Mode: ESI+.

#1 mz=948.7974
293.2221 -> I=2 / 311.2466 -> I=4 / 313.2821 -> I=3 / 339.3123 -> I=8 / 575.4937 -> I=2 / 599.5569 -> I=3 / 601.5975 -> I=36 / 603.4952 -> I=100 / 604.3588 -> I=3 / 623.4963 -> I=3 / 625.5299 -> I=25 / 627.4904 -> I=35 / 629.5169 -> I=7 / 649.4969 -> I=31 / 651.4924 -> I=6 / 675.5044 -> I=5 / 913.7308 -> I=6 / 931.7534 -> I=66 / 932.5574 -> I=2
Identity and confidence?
Ion formula probably C61H106NO6+. tR 27.2 min.

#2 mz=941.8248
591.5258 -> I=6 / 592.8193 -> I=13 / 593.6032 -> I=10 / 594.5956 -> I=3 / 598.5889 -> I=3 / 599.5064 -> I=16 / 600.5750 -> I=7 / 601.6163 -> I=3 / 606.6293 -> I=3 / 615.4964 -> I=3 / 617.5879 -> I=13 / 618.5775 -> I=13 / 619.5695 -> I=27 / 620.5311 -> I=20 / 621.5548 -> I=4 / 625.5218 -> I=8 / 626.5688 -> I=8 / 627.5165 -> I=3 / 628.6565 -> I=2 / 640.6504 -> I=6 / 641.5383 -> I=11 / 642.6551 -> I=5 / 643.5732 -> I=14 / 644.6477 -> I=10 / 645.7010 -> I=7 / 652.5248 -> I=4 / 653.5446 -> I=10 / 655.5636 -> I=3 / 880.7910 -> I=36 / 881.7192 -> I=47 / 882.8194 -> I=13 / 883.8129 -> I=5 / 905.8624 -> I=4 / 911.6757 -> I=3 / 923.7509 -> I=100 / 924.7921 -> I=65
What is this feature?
Ion formula probably C59H109N2O6+. Another ion of the same compound would help confirm this. tR 27.7 min.

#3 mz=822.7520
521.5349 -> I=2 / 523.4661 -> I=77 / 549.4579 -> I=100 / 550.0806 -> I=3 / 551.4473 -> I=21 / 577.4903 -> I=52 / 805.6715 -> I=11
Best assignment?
Ion formula probably C51H100NO6+. Some main peaks are unassigned, so the spectrum may be mixed. tR 27.5 min.

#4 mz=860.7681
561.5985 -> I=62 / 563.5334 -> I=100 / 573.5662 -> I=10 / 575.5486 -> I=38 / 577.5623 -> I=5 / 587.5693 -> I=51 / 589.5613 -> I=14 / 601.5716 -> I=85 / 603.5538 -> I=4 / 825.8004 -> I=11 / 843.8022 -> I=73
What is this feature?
The ion is C54H102NO6+. This scan alone may not settle the call. tR 27.3 min.

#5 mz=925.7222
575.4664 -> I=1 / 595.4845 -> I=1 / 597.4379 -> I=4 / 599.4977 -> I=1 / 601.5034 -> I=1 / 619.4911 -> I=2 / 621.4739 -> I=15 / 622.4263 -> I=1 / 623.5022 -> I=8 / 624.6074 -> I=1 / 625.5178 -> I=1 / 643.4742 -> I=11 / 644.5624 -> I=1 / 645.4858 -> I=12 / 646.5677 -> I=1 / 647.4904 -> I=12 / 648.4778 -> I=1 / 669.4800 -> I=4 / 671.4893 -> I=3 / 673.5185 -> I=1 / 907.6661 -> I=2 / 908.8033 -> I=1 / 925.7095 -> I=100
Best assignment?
Ion formula probably C59H98NaO6+. This scan alone may not settle the call. tR 26.7 min.

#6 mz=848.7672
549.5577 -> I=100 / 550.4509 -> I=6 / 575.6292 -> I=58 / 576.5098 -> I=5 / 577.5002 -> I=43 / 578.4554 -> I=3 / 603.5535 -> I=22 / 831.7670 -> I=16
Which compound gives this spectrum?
Ion formula probably C53H102NO6+. tR 27.5 min.
Fragment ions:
- m/z 549.5577 C37H73O2+
- m/z 603.5535 C36H75O6+
- m/z 831.7670 C53H101NO5+•

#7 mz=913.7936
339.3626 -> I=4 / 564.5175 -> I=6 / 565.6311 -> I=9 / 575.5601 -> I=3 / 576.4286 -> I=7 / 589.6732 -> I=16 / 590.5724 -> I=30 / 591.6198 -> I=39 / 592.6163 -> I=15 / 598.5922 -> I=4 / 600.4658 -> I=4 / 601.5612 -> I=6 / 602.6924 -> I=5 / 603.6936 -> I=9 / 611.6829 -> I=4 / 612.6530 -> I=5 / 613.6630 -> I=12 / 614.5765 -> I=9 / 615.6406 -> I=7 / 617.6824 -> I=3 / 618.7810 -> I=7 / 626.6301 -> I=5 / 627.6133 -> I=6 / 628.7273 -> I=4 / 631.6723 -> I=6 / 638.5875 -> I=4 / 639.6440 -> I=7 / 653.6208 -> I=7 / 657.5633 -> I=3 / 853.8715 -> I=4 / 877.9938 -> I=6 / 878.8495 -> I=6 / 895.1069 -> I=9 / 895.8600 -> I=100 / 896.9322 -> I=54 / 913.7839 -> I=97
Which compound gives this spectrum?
Ion formula probably C57H105N2O6+. Another ion of the same compound would help confirm this. tR 27.1 min.

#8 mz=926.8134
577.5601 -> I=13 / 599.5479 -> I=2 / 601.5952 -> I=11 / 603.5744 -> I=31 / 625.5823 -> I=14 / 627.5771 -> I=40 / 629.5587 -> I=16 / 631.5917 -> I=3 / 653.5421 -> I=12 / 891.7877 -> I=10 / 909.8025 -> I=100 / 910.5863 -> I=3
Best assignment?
The ion is C59H108NO6+. This scan alone may not settle the call. tR 27.7 min.

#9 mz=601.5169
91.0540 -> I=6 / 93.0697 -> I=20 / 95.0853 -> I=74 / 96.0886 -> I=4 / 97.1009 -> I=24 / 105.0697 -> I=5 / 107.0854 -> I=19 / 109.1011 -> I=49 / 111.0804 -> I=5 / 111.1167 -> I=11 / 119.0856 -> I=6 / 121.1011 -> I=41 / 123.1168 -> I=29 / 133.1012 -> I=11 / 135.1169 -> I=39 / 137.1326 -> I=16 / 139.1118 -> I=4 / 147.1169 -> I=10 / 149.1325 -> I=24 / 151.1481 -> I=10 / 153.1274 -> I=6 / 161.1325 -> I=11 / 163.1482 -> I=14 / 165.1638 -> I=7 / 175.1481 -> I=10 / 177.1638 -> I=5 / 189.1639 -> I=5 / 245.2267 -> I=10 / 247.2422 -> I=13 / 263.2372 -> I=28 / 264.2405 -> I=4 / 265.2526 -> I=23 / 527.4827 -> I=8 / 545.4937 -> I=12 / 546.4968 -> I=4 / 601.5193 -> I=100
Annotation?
Ion formula probably C39H69O4+. Confidence 0.85. tR 27.6 min.
Fragment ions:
- m/z 91.0540 C7H7+
- m/z 93.0697 C7H9+
- m/z 95.0853 C7H11+
- m/z 97.1009 C7H13+
- m/z 105.0697 C8H9+
- m/z 107.0854 C8H11+
- m/z 109.1011 C8H13+
- m/z 111.0804 C7H11O+
- m/z 111.1167 C8H15+
- m/z 119.0856 C9H11+
- m/z 121.1011 C9H13+
- m/z 123.1168 C9H15+
- m/z 133.1012 C10H13+
- m/z 135.1169 C10H15+
- m/z 137.1326 C10H17+
- m/z 139.1118 C9H15O+
- m/z 147.1169 C11H15+
- m/z 149.1325 C11H17+
- m/z 151.1481 C11H19+
- m/z 153.1274 C10H17O+
- m/z 161.1325 C12H17+
- m/z 163.1482 C12H19+
- m/z 165.1638 C12H21+
- m/z 175.1481 C13H19+
- m/z 177.1638 C13H21+
- m/z 189.1639 C14H21+
- m/z 245.2267 C18H29+
- m/z 247.2422 C18H31+
- m/z 263.2372 C18H31O+
- m/z 265.2526 C18H33O+
- m/z 527.4827 C36H63O2+ loss of C3H6O2
- m/z 545.4937 C36H65O3+ loss of C3H4O
- m/z 601.5193 C39H69O4+ precursor

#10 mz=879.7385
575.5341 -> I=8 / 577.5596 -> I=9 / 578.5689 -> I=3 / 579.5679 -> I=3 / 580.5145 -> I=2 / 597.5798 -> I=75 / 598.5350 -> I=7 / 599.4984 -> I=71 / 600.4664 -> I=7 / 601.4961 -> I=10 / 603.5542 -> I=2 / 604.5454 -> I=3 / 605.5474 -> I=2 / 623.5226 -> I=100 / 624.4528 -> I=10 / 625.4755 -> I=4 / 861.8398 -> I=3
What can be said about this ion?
Ion C55H100NaO6+, likely [M+Na]+ of C55H100O6; structure open. Class: Glycerolipids. This scan alone may not settle the call. Confidence 0.92. tR 27.6 min.
Fragment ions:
- m/z 597.5798 C38H77O4+
- m/z 599.4984 C37H68NaO4+

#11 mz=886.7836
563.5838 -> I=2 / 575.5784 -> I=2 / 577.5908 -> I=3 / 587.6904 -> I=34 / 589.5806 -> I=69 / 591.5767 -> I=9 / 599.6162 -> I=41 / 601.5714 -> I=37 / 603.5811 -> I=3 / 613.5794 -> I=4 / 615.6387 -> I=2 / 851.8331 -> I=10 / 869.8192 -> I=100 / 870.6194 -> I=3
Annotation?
Ion formula probably C56H104NO6+. tR 27.4 min.

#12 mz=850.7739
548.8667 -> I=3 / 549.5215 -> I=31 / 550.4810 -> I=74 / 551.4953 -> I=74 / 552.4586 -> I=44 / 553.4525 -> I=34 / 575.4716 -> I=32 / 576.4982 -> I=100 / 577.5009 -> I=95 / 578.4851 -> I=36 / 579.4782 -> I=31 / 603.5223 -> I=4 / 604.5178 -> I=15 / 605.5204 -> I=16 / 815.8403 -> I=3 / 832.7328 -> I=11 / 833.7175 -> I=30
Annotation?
Ion formula probably C53H102NO6+. The selected precursor is its M+2 isotope peak. tR 27.5 min.

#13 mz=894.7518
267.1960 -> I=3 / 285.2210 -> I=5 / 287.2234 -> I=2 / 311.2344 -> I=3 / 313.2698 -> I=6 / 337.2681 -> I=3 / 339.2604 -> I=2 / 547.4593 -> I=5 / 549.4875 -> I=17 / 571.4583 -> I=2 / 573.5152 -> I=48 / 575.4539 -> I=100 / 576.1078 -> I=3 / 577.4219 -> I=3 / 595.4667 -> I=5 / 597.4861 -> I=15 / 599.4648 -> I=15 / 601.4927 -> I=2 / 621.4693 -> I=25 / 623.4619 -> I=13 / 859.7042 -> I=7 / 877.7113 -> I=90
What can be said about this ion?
The ion is C57H100NO6+. tR 26.7 min.

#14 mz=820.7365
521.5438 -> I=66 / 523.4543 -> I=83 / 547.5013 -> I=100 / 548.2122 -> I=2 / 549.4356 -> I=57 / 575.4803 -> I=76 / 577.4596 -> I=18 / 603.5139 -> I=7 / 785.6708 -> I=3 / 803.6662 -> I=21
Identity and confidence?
Ion formula probably C51H98NO6+. This scan alone may not settle the call. Some main peaks are unassigned, so the spectrum may be mixed. tR 27.0 min.

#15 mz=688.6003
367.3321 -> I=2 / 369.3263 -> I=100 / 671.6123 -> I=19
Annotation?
Ion formula probably C47H78NO2+. This scan alone may not settle the call. Some main peaks are unassigned, so the spectrum may be mixed. tR 27.5 min.

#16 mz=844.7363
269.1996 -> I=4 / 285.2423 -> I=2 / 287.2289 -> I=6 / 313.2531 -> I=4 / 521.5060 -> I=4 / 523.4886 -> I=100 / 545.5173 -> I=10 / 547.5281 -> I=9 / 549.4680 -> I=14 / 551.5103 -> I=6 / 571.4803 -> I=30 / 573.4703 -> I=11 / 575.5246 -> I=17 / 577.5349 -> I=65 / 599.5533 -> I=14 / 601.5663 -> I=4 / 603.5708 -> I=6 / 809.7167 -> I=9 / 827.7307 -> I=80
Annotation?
Ion formula probably C53H98NO6+. tR 27.0 min.

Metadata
Source: Homo sapiens
Run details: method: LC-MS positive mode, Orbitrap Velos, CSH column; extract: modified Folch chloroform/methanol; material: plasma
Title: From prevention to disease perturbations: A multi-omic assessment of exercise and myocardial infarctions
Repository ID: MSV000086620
